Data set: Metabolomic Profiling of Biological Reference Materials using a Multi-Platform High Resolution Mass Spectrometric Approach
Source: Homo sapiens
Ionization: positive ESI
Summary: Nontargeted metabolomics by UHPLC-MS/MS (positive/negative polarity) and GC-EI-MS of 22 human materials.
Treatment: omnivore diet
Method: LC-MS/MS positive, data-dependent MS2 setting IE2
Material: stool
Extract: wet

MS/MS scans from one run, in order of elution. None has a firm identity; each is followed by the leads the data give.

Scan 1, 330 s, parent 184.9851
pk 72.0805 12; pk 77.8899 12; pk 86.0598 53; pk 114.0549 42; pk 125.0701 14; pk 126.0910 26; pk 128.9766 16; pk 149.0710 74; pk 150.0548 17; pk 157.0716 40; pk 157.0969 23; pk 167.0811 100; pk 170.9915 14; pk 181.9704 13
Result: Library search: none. Formula: undetermined.

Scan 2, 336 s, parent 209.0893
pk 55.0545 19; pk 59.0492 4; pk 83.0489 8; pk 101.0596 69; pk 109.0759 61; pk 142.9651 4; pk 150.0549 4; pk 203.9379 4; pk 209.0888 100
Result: Best ion formula, uncertain: C8H14N2NaO3+. This ion alone may not settle the call. Confidence 0.89.

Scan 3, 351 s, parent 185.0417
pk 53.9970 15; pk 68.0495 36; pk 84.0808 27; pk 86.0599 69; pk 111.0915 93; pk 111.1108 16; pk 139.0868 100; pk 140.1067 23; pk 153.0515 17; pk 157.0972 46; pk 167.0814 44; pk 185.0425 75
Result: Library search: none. Formula: undetermined.

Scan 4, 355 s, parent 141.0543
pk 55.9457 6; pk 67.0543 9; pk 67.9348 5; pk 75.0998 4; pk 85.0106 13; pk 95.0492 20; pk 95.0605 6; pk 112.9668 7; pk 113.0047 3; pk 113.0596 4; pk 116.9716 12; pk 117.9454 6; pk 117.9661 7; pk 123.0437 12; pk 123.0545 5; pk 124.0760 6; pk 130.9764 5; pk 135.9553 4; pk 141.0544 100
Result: Ion formula C7H9O3+; adduct and structure open. A better scan would help confirm this.

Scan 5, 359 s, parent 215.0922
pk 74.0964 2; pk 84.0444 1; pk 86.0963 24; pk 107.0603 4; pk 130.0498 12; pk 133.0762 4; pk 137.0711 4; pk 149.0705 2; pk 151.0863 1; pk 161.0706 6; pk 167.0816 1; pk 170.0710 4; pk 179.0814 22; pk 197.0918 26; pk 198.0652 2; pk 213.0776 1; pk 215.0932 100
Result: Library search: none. Formula: undetermined. Losses from the precursor: CH3NO to 170.0710. By mass alone: 170.0710 C10H8N3+, 137.0711 C7H9N2O+, 133.0762 C8H9N2+, 107.0603 C6H7N2+, 84.0444 C4H6NO+.

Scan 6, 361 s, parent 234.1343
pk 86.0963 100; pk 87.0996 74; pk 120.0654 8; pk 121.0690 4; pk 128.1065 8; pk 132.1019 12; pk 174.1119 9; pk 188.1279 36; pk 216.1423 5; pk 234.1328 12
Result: Ion C10H20NO5+, likely [M+H]+ of C10H19NO5; structure open. Likely class: Carboxylic acids and derivatives. Confidence 0.90.

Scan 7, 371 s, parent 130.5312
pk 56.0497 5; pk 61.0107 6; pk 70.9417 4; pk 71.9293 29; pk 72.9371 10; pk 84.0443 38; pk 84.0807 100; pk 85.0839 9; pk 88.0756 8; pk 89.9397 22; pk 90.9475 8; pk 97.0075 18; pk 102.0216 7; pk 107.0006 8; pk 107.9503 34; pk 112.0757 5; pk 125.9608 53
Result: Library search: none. Formula: undetermined.

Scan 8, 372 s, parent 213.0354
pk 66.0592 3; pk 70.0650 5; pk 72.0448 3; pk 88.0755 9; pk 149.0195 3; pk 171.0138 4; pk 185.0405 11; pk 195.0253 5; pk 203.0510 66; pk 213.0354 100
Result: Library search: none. Formula: undetermined. Losses from the precursor: CO to 185.0405.

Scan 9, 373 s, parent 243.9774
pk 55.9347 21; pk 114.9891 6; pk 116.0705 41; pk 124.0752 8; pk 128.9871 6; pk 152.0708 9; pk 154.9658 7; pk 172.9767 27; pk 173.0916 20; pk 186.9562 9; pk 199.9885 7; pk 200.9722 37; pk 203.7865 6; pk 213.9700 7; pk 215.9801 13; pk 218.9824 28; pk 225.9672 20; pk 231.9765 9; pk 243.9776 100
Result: Reads as inorganic or metal-containing ion. Confidence 0.65.

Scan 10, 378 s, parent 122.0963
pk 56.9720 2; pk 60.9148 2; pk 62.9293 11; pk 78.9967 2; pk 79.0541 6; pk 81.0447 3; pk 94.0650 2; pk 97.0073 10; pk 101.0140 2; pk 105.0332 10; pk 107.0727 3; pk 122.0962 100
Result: Ion C8H12N+, likely [M+H]+ of C8H11N; structure open.

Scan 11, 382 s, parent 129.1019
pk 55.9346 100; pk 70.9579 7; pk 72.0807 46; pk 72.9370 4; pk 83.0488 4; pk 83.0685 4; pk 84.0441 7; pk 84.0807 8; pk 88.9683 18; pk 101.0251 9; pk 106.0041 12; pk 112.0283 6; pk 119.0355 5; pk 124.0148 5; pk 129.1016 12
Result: Ion C6H13N2O+, likely [M+H]+ of C6H12N2O; structure open.

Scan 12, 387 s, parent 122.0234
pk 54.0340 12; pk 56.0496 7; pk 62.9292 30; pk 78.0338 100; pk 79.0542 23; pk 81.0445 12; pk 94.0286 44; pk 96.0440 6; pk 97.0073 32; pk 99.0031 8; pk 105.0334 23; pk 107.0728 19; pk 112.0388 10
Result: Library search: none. Formula: undetermined. Losses from the precursor: CO to 94.0286, CO2 to 78.0338. By mass alone: 94.0286 C5H4NO+, 78.0338 C5H4N+, 56.0496 C3H6N+, 54.0340 C3H4N+.

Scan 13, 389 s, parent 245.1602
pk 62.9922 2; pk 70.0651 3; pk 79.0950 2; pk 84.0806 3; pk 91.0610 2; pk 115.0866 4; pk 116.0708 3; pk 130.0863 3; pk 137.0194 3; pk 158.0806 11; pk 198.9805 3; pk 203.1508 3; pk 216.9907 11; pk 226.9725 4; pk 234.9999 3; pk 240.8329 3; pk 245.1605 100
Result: Ion C10H21N4O3+, likely [M+H]+ of C10H20N4O3; structure open. Likely class: Carboxylic acids and derivatives. A better scan would help confirm this. Confidence 0.92.
Chance of each structure for C10H20N4O3 [M+H]+: CN=C(NC)NCCCC(NC(C)=O)C(=O)O (in silico): 20%; other: 80%

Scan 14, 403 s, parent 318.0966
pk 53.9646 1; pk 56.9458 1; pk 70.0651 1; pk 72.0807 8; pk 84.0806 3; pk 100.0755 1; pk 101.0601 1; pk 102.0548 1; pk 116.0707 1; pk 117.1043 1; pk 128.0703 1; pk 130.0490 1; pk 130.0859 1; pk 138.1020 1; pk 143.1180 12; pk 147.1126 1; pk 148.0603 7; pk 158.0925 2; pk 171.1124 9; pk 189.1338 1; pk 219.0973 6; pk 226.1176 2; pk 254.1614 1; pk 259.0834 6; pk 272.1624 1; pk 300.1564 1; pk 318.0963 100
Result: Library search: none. Formula: undetermined. By mass alone: 171.1124 C8H15N2O2+, 148.0603 C5H10NO4+, 143.1180 C7H15N2O+, 84.0806 C5H10N+, 72.0807 C4H10N+. Often a marker: 84.0806 (lysine or pipecolate immonium); isomers are possible.

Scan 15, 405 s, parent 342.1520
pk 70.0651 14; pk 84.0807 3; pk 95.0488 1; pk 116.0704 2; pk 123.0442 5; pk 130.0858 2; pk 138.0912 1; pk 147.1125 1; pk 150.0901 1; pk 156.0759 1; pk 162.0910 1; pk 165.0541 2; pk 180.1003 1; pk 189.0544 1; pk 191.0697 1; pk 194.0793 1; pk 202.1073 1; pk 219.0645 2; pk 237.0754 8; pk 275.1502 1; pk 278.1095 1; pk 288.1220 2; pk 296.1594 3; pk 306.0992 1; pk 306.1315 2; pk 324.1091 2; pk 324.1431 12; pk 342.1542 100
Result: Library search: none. Formula: undetermined. Losses from the precursor: 2 H2O to 306.1315. By mass alone: 130.0858 C6H12NO2+, 123.0442 C7H7O2+, 116.0704 C5H10NO2+, 84.0807 C5H10N+, 70.0651 C4H8N+. Often a marker: 84.0807 (lysine or pipecolate immonium), 70.0651 (proline immonium); isomers are possible.
